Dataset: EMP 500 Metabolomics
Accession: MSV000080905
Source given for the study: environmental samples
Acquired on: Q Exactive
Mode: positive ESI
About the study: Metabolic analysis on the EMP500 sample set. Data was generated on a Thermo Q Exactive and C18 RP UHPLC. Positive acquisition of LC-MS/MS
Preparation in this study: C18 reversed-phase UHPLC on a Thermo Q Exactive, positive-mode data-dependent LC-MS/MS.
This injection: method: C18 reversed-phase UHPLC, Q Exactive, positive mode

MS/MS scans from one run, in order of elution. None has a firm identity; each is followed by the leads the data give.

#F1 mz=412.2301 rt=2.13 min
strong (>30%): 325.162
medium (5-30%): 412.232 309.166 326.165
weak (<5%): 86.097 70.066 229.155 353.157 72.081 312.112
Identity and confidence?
Ranked ion formulas (unconfirmed): C25H34NO2S+ 0.32. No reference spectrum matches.

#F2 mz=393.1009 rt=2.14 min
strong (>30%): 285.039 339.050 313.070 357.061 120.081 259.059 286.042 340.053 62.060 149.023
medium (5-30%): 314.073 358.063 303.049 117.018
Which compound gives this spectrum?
By mass alone: 120.081 C8H10N+, 62.060 C2H8NO+. No confident formula. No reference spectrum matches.

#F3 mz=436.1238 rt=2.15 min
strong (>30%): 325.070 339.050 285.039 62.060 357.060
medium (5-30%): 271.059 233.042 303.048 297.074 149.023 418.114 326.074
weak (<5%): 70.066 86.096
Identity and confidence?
Best ion formula, uncertain: C20H22NO10+.
Annotated peaks: 62.060 C2H8NO+; 70.066 C4H8N+; 86.096 C5H12N+; 149.023 C8H5O3+; 271.059 C15H11O5+; 285.039 C15H9O6+; 297.074 C17H13O5+; 303.048 C15H11O7+; 325.070 C18H13O6+; 339.050 C18H11O7+ loss of C2H11NO3; 357.060 C18H13O8+ loss of C2H9NO2; 418.114 C20H20NO9+ loss of H2O

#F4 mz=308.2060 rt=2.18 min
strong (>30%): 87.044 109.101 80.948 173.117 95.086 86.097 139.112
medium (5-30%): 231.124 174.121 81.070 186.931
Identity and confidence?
Best ion formula, uncertain: C14H30NO6+. Another ion of the same compound would help confirm this.
Annotated peaks: 81.070 C6H9+; 86.097 C5H12N+; 87.044 C4H7O2+; 95.086 C7H11+; 109.101 C8H13+; 139.112 C9H15O+; 173.117 C9H17O3+; 231.124 C11H19O5+ loss of C3H11NO

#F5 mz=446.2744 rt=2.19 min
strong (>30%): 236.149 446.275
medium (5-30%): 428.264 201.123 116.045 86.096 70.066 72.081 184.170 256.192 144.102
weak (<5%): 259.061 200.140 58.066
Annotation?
Neutral losses: H2O to 428.264. By mass alone: 86.096 C5H12N+, 72.081 C4H10N+, 70.066 C4H8N+. No confident formula. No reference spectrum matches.

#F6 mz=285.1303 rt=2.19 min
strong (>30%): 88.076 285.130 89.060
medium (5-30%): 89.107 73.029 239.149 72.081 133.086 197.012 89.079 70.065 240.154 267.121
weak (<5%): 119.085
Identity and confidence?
Ranked ion formulas (unconfirmed): C10H17N6O4+ 0.58. The first would be C10H16N6O4 as [M+H]+. If C10H17N6O4+: assigned ions: 267.121 C10H15N6O3+, 133.086 C6H13O3+, 89.107 C4H13N2+, 89.060 C4H9O2+, 88.076 C4H10NO+, 73.029 C3H5O2+, 72.081 C4H10N+, 70.065 C4H8N+. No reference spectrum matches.

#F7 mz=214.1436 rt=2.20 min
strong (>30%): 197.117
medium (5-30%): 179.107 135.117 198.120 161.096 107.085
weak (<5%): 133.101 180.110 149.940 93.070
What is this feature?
Likely Loliolide, CC1(C)CC(O)CC2(C)OC(=O)C=C12 (C11H16O3, [M+NH4]+).
Annotated peaks: 107.085 C8H11+; 133.101 C10H13+ loss of CH7NO3; 135.117 C10H15+ loss of CH5NO3; 161.096 C11H13O+ loss of 2 H2O + NH3; 179.107 C11H15O2+ loss of H2O + NH3; 197.117 C11H17O3+ loss of NH3
Structure candidates for C11H16O3 [M+NH4]+, most likely first: Loliolide, CC1(C)CC(O)CC2(C)OC(=O)C=C12 (0.77); 8-hydroxy-5,5-dimethyl-4-oxatricyclo[5.2.1.02,6]decan-3-one, CC1(C)OC(=O)C2C3CC(O)C(C3)C21 (0.07); not listed (0.16)

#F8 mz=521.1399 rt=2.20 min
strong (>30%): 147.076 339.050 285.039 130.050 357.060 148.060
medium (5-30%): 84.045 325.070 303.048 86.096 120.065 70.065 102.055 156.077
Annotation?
Best ion formula, uncertain: C23H25N2O12+.
Annotated peaks: 70.065 C4H8N+; 84.045 C4H6NO+; 86.096 C5H12N+; 102.055 C4H8NO2+; 120.065 C4H10NO3+; 130.050 C5H8NO3+; 147.076 C5H11N2O3+; 148.060 C5H10NO4+; 285.039 C15H9O6+; 303.048 C15H11O7+; 325.070 C18H13O6+; 339.050 C18H11O7+; 357.060 C18H13O8+

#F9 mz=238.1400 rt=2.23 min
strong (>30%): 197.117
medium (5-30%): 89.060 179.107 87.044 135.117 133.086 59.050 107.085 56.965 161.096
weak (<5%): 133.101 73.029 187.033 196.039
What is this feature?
By mass alone: 89.060 C4H9O2+, 87.044 C4H7O2+, 59.050 C3H7O+. No confident formula. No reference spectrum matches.

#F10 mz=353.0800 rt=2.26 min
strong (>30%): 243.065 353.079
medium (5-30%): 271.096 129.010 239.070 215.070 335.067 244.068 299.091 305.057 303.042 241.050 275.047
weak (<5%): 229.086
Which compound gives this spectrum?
Ranked ion formulas (unconfirmed): C17H18ClO6+ 0.11. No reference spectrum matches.

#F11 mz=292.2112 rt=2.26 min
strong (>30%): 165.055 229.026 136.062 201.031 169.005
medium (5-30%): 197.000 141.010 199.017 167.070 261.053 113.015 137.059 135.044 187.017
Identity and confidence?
Composition C14H30NO5+; not identified further. A better scan would help confirm this. Much of the strong signal is not assigned to this ion.

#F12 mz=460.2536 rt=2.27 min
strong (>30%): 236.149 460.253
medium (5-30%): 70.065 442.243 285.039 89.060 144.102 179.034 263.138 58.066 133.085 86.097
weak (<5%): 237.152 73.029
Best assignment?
Neutral losses: H2O to 442.243. Ranked ion formulas (unconfirmed): C22H38NO9+ 0.84. If C22H38NO9+: assigned ions: 442.243 C22H36NO8+, 236.149 C10H22NO5+, 179.034 C9H7O4+, 144.102 C7H14NO2+, 133.085 C6H13O3+, 89.060 C4H9O2+, 86.097 C5H12N+, 73.029 C3H5O2+, 70.065 C4H8N+, 58.066 C3H8N+. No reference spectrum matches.

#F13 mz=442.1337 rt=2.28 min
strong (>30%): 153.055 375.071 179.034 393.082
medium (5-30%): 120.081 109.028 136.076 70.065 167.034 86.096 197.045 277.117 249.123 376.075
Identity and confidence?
By mass alone: 120.081 C8H10N+, 86.096 C5H12N+, 70.065 C4H8N+. No confident formula. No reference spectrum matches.

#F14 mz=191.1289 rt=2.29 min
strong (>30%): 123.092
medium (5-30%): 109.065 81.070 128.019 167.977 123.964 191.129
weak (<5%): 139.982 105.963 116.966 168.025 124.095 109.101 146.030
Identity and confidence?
Best ion formula, uncertain: C10H15N4+. This spectrum alone may not be enough to confirm it.
Annotated peaks: 81.070 C6H9+; 123.092 C7H11N2+ loss of C3H4N2; 191.129 C10H15N4+ precursor
Structure candidates for C10H14N4 [M+H]+, most likely first: 1-(4-imidazol-1-ylbutyl)imidazole, c1cn(CCCCn2ccnc2)cn1 (0.47); 2-[4-(1H-imidazol-2-yl)butyl]-1H-imidazole, c1c[nH]c(CCCCc2ncc[nH]2)n1 (0.04); not listed (0.49)

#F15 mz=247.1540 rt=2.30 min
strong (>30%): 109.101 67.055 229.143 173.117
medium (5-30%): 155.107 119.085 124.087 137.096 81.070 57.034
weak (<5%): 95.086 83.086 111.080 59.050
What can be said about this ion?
A weak lead: MG 9:1;O, C12H22O5, [M+H]+.
Annotated peaks: 57.034 C3H5O+; 59.050 C3H7O+; 67.055 C5H7+; 81.070 C6H9+; 83.086 C6H11+; 95.086 C7H11+; 109.101 C8H13+; 111.080 C7H11O+; 119.085 C9H11+; 137.096 C9H13O+; 155.107 C9H15O2+ loss of C3H8O3; 173.117 C9H17O3+ loss of C3H6O2; 229.143 C12H21O4+ loss of H2O

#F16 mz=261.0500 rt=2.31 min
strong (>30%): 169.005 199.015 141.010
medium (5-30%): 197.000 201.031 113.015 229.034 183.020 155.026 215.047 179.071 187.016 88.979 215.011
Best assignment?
Ranked ion formulas (unconfirmed): C10H14O6P+ 0.18. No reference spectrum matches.

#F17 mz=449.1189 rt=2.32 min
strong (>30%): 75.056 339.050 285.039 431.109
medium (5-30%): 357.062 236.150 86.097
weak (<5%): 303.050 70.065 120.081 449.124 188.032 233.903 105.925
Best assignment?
Neutral losses: H2O to 431.109. Ranked ion formulas (unconfirmed): C20H21N2O10+ 0.66; C21H25N2O5S2+ 0.25. The first would be C20H20N2O10 as [M+H]+. If C20H21N2O10+: fragments: 431.109 C20H19N2O9+, 357.062 C18H13O8+, 339.050 C18H11O7+, 303.050 C15H11O7+, 285.039 C15H9O6+, 120.081 C8H10N+, 86.097 C5H12N+, 75.056 C2H7N2O+, 70.065 C4H8N+. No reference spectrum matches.

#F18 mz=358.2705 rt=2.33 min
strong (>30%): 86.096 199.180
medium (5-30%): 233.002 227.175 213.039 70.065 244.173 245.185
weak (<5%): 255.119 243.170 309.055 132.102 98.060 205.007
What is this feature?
Likely formula C18H35N3O4 ([M+H]+, ion C18H36N3O4+).
Annotated peaks: 70.065 C4H8N+; 86.096 C5H12N+; 199.180 C11H23N2O+; 227.175 C12H23N2O2+; 243.170 C12H23N2O3+; 245.185 C12H25N2O3+
Structure candidates for C18H35N3O4 [M+H]+, most likely first: Leu-leu-leu, CC(C)CC(N)C(=O)NC(CC(C)C)C(=O)NC(CC(C)C)C(=O)O (0.15); Ile-Ile-Ile, CCC(C)C(N)C(=O)NC(C(=O)NC(C(=O)O)C(C)CC)C(C)CC (0.04); not listed (0.81)

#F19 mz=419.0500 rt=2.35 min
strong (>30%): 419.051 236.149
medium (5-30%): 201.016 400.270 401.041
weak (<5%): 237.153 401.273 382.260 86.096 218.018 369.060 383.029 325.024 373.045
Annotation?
Neutral losses: H2O to 401.041. By mass alone: 86.096 C5H12N+. No confident formula. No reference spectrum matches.

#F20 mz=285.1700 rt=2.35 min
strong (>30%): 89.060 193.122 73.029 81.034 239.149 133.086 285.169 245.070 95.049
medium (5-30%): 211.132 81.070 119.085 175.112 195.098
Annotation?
By mass alone: 119.085 C9H11+, 89.060 C4H9O2+, 81.070 C6H9+, 73.029 C3H5O2+. No confident formula. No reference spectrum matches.

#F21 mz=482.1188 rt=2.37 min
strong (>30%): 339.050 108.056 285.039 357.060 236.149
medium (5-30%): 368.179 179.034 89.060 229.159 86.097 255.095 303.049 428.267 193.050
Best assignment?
By mass alone: 89.060 C4H9O2+, 86.097 C5H12N+. No confident formula. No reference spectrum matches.

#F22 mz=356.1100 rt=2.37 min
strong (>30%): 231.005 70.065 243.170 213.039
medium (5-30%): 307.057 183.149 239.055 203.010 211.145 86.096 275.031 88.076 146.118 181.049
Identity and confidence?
By mass alone: 88.076 C4H10NO+, 86.096 C5H12N+, 70.065 C4H8N+. No confident formula. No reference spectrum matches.

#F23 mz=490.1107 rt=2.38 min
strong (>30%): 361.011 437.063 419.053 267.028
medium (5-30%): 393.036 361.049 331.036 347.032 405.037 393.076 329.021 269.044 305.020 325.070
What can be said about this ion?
Best ion formula, uncertain: C20H25ClNO11+.
Annotated peaks: 269.044 C15H9O5+; 329.021 C17H10ClO5+; 331.036 C17H12ClO5+; 347.032 C17H12ClO6+; 361.011 C17H10ClO7+; 361.049 C18H14ClO6+; 393.036 C18H14ClO8+ loss of C2H11NO3; 393.076 C19H18ClO7+ loss of CH7NO4; 405.037 C19H14ClO8+ loss of CH11NO3; 419.053 C20H16ClO8+ loss of H9NO3; 437.063 C20H18ClO9+ loss of 2 H2O + NH3

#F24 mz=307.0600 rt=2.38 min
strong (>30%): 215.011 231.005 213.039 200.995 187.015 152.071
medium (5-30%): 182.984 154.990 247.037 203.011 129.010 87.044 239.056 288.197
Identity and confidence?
By mass alone: 87.044 C4H7O2+. No confident formula. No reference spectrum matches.

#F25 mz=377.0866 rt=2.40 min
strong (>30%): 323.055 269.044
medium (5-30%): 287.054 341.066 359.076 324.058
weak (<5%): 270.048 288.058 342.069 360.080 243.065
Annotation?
[M+H]+ of C18H16O9; best candidate, uncertain: Conprotocetraric acid, Cc1cc(O)c(CO)c2c1C(=O)Oc1c(CO)c(O)c(C(=O)O)c(C)c1O2.
Annotated peaks: 269.044 C15H9O5+; 287.054 C15H11O6+ loss of C3H6O3; 323.055 C18H11O6+ loss of 3 H2O; 341.066 C18H13O7+ loss of 2 H2O; 359.076 C18H15O8+ loss of H2O
Structure candidates for C18H16O9 [M+H]+, most likely first: Conprotocetraric acid, Cc1cc(O)c(CO)c2c1C(=O)Oc1c(CO)c(O)c(C(=O)O)c(C)c1O2 (0.69); not listed (0.31)

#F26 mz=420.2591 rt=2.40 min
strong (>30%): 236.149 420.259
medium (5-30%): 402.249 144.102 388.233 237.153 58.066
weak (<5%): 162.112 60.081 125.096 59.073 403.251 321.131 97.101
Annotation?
Best ion formula, uncertain: C20H38NO8+.
Annotated peaks: 58.066 C3H8N+; 144.102 C7H14NO2+; 236.149 C10H22NO5+; 388.233 C19H34NO7+ loss of CH4O; 402.249 C20H36NO7+ loss of H2O; 420.259 C20H38NO8+ precursor

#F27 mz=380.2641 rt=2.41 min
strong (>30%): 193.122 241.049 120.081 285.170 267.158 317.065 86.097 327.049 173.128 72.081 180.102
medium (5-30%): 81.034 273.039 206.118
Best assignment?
Composition C18H38NO7+; not identified further. A better scan would help confirm this.
Annotated peaks: 81.034 C5H5O+; 180.102 C10H14NO2+; 193.122 C12H17O2+; 206.118 C12H16NO2+; 267.158 C15H23O4+; 285.170 C15H25O5+ loss of C3H13NO2

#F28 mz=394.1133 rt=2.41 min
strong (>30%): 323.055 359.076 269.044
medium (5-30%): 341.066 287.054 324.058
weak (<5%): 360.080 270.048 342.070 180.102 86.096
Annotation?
[M+NH4]+ of C18H16O9; best candidate, uncertain: Conprotocetraric acid, Cc1cc(O)c(CO)c2c1C(=O)Oc1c(CO)c(O)c(C(=O)O)c(C)c1O2. Class: Depsides and depsidones.
Annotated peaks: 269.044 C15H9O5+; 287.054 C15H11O6+; 323.055 C18H11O6+ loss of H9NO3; 341.066 C18H13O7+ loss of 2 H2O + NH3; 359.076 C18H15O8+ loss of H2O + NH3
Structure candidates for C18H16O9 [M+NH4]+, most likely first: Conprotocetraric acid, Cc1cc(O)c(CO)c2c1C(=O)Oc1c(CO)c(O)c(C(=O)O)c(C)c1O2 (0.52); not listed (0.48)

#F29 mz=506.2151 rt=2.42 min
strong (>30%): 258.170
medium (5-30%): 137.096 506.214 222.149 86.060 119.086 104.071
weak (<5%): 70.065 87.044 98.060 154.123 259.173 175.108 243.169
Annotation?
By mass alone: 119.086 C9H11+, 104.071 C4H10NO2+, 86.060 C4H8NO+. No confident formula. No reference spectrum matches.
